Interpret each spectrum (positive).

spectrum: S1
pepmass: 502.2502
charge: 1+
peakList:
  70.066: 19  # C4H8N+
  84.045: 11  # C4H6NO+
  102.056: 20  # C4H8NO2+
  110.072: 22  # C5H8N3+
  148.061: 15  # C5H10NO4+
  156.077: 100  # C6H10N3O2+
  205.082: 17  # C7H13N2O5+
  207.114: 11  # C11H15N2O2+
  225.122: 11
  241.082: 19  # C10H13N2O5+
  263.140: 11  # C14H19N2O3+
  265.155: 33
  279.135: 13  # C14H19N2O4+
  283.167: 12  # C14H23N2O4+
  293.150: 12  # C13H19N5O3+•
  318.131: 11  # C12H20N3O7+
  340.137: 11  # C11H22N3O9+
  484.201: 22
Result: Tentative composition C21H36N5O9+. This spectrum alone may not be enough to confirm it. Estimated probability 0.76. Eluted at 5.1 min.

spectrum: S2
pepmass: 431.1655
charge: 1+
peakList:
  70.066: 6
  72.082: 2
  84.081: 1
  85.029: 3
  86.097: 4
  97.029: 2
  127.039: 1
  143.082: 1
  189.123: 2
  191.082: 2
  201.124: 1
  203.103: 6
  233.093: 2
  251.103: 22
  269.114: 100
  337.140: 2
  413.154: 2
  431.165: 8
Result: Neutral losses: C6H10O5 to 269.114, C6H12O6 to 251.103. Ranked ion formulas (unconfirmed): C18H27N2O10+ 0.89. Top candidate: [M+H]+ of C18H26N2O10. Assuming C18H27N2O10+: fragment formulas: 269.114 C12H17N2O5+, 251.103 C12H15N2O4+, 203.103 C8H15N2O4+, 86.097 C5H12N+, 70.066 C4H8N+. Eluted at 5.1 min.

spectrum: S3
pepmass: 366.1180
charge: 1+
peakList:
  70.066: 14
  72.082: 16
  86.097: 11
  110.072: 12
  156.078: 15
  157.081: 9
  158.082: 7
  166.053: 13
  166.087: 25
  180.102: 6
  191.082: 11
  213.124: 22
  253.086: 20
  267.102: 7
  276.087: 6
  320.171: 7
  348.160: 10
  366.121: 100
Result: Fragments with one fitting formula: 158.082 C7H12NO3+, 156.078 C6H10N3O2+, 110.072 C5H8N3+, 86.097 C5H12N+, 70.066 C4H8N+. Eluted at 5.1 min.

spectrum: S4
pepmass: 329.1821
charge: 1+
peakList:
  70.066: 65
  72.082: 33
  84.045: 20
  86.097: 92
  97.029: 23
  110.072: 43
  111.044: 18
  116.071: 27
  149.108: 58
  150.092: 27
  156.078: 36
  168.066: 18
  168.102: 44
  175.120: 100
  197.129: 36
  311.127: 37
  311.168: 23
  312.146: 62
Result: Fragments with one fitting formula: 168.066 C8H10NO3+, 156.078 C6H10N3O2+, 150.092 C9H12NO+, 149.108 C9H13N2+, 116.071 C5H10NO2+, 111.044 C6H7O2+, 110.072 C5H8N3+, 97.029 C5H5O2+, 86.097 C5H12N+, 84.045 C4H6NO+, 72.082 C4H10N+. Eluted at 5.1 min.

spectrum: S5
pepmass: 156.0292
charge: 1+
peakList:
  82.066: 1
  84.045: 1
  110.024: 1
  110.061: 1
  110.072: 3
  128.035: 15  # C5H6NO3+
  128.071: 2
  133.008: 1
  138.019: 34  # C6H4NO3+
  138.054: 1
  138.075: 2
  156.029: 100  # precursor
Result: Likely formula C6H5NO4 ([M+H]+, ion C6H6NO4+). Estimated probability 0.87. Eluted at 5.1 min.

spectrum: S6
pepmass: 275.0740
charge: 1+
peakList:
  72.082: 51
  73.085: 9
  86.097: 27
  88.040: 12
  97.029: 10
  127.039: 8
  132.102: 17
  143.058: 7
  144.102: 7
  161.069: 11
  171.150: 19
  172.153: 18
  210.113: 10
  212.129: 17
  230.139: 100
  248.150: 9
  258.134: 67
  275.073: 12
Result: Fragments with one fitting formula: 97.029 C5H5O2+, 88.040 C3H6NO2+, 72.082 C4H10N+. Eluted at 5.1 min.

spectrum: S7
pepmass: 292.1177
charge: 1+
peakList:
  70.066: 4  # C4H8N+
  111.045: 5  # C6H7O2+
  137.060: 29  # C8H9O2+
  138.055: 100  # C7H8NO2+
  172.076: 3
  184.076: 8  # C12H10NO+
  212.071: 6  # C13H10NO2+
  216.066: 7  # C12H10NO3+
  228.066: 4  # C13H10NO3+
  230.082: 4
  244.061: 6  # C13H10NO4+
  245.069: 12  # C13H11NO4+•
  246.076: 15
  256.060: 8
  274.072: 72
  274.106: 4
  275.075: 5
  292.120: 25  # precursor
Result: Tentative composition C15H18NO5+. Estimated probability 0.84. Eluted at 5.1 min.

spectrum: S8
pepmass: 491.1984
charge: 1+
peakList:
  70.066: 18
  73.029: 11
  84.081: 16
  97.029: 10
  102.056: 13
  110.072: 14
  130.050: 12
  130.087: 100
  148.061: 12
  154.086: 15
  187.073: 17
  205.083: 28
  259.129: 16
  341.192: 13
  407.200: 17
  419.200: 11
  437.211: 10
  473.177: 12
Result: Fragments with one fitting formula: 154.086 C8H12NO2+, 148.061 C5H10NO4+, 130.087 C6H12NO2+, 130.050 C5H8NO3+, 110.072 C5H8N3+, 102.056 C4H8NO2+, 97.029 C5H5O2+, 84.081 C5H10N+, 73.029 C3H5O2+. Eluted at 5.1 min.

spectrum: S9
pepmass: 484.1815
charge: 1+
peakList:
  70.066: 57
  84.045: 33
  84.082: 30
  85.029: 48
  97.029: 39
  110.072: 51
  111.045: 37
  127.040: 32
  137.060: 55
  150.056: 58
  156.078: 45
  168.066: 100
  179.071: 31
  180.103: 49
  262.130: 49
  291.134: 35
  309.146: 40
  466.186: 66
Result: Fragments with one fitting formula: 168.066 C8H10NO3+, 156.078 C6H10N3O2+, 127.040 C6H7O3+, 111.045 C6H7O2+, 110.072 C5H8N3+, 97.029 C5H5O2+, 85.029 C4H5O2+, 84.082 C5H10N+, 70.066 C4H8N+. Eluted at 5.1 min.

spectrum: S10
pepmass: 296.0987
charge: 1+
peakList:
  70.066: 3
  86.097: 2
  88.040: 6  # C3H6NO2+
  99.045: 6  # C5H7O2+
  117.055: 14  # C5H9O3+
  144.102: 5
  146.107: 2
  152.057: 100  # C5H6N5O+
  178.073: 3
  202.073: 2
  208.047: 3
  230.140: 3
  232.083: 3
  232.145: 7
  260.139: 7
  278.091: 3
  278.150: 12
  296.099: 61  # precursor
Result: Tentative composition C11H14N5O5+. Possibly formed in the source. Estimated probability 0.65. Eluted at 5.1 min.

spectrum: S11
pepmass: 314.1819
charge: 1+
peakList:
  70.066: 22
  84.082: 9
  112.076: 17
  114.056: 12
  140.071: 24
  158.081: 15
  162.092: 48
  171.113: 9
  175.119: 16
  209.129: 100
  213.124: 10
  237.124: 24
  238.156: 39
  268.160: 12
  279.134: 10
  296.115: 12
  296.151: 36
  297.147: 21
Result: Fragments with one fitting formula: 171.113 C8H15N2O2+, 114.056 C5H8NO2+, 112.076 C6H10NO+, 84.082 C5H10N+, 70.066 C4H8N+. Ranked ion formulas (unconfirmed): C13H24N5O4+ 0.28. Eluted at 5.1 min.

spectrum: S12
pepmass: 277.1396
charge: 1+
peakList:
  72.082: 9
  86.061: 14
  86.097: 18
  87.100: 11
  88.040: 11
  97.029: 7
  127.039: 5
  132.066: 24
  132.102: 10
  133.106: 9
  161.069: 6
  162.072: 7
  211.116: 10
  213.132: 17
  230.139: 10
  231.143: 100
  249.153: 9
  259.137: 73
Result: Tentative composition C11H21N2O6+. Another ion of the same compound would help confirm this. Much of the strong signal is not assigned to this ion. Eluted at 5.1 min.

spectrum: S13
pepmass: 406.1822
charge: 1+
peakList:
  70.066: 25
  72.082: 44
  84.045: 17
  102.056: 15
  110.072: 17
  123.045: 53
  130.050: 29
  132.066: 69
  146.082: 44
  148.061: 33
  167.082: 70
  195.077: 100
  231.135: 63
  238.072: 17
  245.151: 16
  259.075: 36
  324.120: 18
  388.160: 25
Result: Fragments with one fitting formula: 167.082 C8H11N2O2+, 148.061 C5H10NO4+, 146.082 C6H12NO3+, 132.066 C5H10NO3+, 130.050 C5H8NO3+, 123.045 C7H7O2+, 110.072 C5H8N3+, 102.056 C4H8NO2+, 84.045 C4H6NO+, 72.082 C4H10N+. Ranked ion formulas (unconfirmed): C17H32N3O4S2+ 0.14. Eluted at 5.1 min.

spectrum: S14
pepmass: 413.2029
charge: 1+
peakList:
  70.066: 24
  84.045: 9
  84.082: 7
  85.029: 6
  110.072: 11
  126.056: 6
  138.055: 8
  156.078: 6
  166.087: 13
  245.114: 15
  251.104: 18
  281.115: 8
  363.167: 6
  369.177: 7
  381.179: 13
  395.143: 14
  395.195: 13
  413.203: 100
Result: Neutral losses: H2O to 395.195, CH4O to 381.179. Fragments with one fitting formula: 156.078 C6H10N3O2+, 138.055 C7H8NO2+, 126.056 C6H8NO2+, 110.072 C5H8N3+, 85.029 C4H5O2+, 84.082 C5H10N+. Eluted at 5.1 min.

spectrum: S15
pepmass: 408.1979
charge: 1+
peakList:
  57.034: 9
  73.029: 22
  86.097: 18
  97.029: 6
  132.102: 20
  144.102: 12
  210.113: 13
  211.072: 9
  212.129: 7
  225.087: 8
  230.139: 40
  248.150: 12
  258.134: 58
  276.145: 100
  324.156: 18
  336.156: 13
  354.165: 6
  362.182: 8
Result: Fragments with one fitting formula: 144.102 C7H14NO2+, 132.102 C6H14NO2+, 97.029 C5H5O2+, 86.097 C5H12N+, 73.029 C3H5O2+. Ranked ion formulas (unconfirmed): C16H30N3O9+ 0.14. Eluted at 5.1 min.

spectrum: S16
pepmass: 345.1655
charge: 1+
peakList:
  70.066: 46  # C4H8N+
  72.082: 17  # C4H10N+
  97.029: 14  # C5H5O2+
  169.134: 18  # C9H17N2O+
  170.138: 24
  183.077: 17  # C8H11N2O3+
  183.113: 11  # C9H15N2O2+
  184.061: 27  # C8H10NO4+
  184.097: 10  # C9H14NO3+
  201.088: 17  # C8H13N2O4+
  251.103: 12  # C12H15N2O4+
  255.135: 12  # C12H19N2O4+
  255.171: 19  # C13H23N2O3+
  275.124: 11  # C11H19N2O6+
  285.182: 16
  309.110: 12
  328.141: 16  # C15H22NO7+
  345.164: 100  # precursor
Result: Tentative composition C15H25N2O7+. Another ion of the same compound would help confirm this. Estimated probability 0.72. Eluted at 5.1 min.

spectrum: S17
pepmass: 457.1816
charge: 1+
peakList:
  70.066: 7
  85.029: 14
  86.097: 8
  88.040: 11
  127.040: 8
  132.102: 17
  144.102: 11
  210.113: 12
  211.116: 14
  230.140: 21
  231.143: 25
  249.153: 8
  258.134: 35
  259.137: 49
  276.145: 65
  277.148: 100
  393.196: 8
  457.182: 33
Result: Fragments with one fitting formula: 144.102 C7H14NO2+, 132.102 C6H14NO2+, 127.040 C6H7O3+, 88.040 C3H6NO2+, 86.097 C5H12N+, 85.029 C4H5O2+, 70.066 C4H8N+. Eluted at 5.1 min.

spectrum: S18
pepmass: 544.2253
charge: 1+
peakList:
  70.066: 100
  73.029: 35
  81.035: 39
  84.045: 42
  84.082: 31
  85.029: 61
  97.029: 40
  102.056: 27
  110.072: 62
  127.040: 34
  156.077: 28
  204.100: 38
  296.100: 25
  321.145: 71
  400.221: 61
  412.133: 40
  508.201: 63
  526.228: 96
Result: Fragments with one fitting formula: 156.077 C6H10N3O2+, 127.040 C6H7O3+, 110.072 C5H8N3+, 97.029 C5H5O2+, 85.029 C4H5O2+, 84.082 C5H10N+, 84.045 C4H6NO+, 73.029 C3H5O2+. Eluted at 5.1 min.

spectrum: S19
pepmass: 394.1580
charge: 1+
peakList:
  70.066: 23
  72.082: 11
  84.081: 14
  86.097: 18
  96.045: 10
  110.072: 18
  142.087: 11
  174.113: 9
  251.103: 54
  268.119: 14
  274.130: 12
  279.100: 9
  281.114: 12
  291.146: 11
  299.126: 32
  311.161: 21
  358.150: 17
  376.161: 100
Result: Fragments with one fitting formula: 174.113 C8H16NO3+, 142.087 C7H12NO2+, 110.072 C5H8N3+, 96.045 C5H6NO+, 84.081 C5H10N+, 72.082 C4H10N+. Eluted at 5.1 min.

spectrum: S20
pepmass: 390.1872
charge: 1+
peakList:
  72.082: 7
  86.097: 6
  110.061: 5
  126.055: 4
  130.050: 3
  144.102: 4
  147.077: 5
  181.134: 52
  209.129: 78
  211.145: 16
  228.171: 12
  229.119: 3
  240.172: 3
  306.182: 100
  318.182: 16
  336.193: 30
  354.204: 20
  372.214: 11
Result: Fragments with one fitting formula: 86.097 C5H12N+, 72.082 C4H10N+. Ranked ion formulas (unconfirmed): C16H28N3O8+ 0.15. Eluted at 5.1 min.

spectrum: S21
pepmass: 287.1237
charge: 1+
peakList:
  70.066: 32  # C4H8N+
  72.082: 11  # C4H10N+
  81.034: 14  # C5H5O+
  86.097: 10  # C5H12N+
  97.029: 35  # C5H5O2+
  110.072: 14
  143.082: 52  # C6H11N2O2+
  144.066: 13  # C6H10NO3+
  162.055: 21  # C9H8NO2+
  197.092: 12  # C9H13N2O3+
  209.092: 10  # C10H13N2O3+
  241.119: 19  # C11H17N2O4+
  242.082: 100
  251.103: 42  # C12H15N2O4+
  260.092: 33
  269.114: 31  # C12H17N2O5+
  270.075: 11
  287.126: 78  # precursor
Result: Tentative composition C12H19N2O6+. Estimated probability 0.72. Eluted at 5.1 min.

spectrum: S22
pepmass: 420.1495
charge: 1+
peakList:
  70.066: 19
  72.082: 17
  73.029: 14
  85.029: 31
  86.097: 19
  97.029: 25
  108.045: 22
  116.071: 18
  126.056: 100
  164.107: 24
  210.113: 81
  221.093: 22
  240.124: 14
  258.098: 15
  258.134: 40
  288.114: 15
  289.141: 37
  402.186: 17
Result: Neutral losses: C6H10O5 to 258.098. Fragments with one fitting formula: 164.107 C10H14NO+, 126.056 C6H8NO2+, 116.071 C5H10NO2+, 108.045 C6H6NO+, 97.029 C5H5O2+, 86.097 C5H12N+, 85.029 C4H5O2+, 73.029 C3H5O2+, 72.082 C4H10N+, 70.066 C4H8N+. Eluted at 5.1 min.

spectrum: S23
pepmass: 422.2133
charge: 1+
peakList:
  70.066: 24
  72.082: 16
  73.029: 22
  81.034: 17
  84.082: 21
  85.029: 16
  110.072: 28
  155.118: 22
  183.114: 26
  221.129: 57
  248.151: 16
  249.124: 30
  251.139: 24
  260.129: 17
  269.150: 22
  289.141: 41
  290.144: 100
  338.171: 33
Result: Fragments with one fitting formula: 155.118 C8H15N2O+, 110.072 C5H8N3+, 85.029 C4H5O2+, 84.082 C5H10N+, 81.034 C5H5O+, 70.066 C4H8N+. Eluted at 5.1 min.

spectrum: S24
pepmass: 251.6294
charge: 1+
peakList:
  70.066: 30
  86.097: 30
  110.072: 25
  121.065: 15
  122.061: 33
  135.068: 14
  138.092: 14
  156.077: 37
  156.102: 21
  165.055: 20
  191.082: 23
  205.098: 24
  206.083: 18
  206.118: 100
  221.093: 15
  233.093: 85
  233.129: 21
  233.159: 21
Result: Not annotated. Eluted at 5.1 min.

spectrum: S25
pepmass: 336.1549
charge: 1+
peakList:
  70.066: 10  # C4H8N+
  72.082: 3  # C4H10N+
  81.034: 3  # C5H5O+
  84.045: 3  # C4H6NO+
  84.081: 4  # C5H10N+
  86.097: 13  # C5H12N+
  110.072: 5  # C5H8N3+
  144.102: 15  # C7H14NO2+
  150.092: 4  # C9H12NO+
  159.077: 3  # C6H11N2O3+
  166.053: 8  # C11H6N2+•
  180.102: 4  # C10H14NO2+
  181.134: 5  # C10H17N2O+
  193.098: 7  # C10H13N2O2+
  223.075: 5  # C13H9N3O+•
  246.124: 15  # C13H16N3O2+
  318.152: 5
  336.156: 100  # precursor
Result: Tentative composition C16H22N3O5+. This spectrum alone may not be enough to confirm it. Estimated probability 0.59. Eluted at 5.1 min.

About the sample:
Source given for the study: cereal vinegar sediment (food)
Acquired on: Q Exactive HF-X
Study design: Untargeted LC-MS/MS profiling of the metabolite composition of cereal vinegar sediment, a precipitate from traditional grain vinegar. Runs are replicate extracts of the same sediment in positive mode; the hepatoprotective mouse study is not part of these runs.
This injection: material: cereal vinegar sediment; method: positive mode, HSS T3, Q Exactive HF-X; extract: 80% methanol
Dataset: LC-MS raw data for cereal vinegar sediments
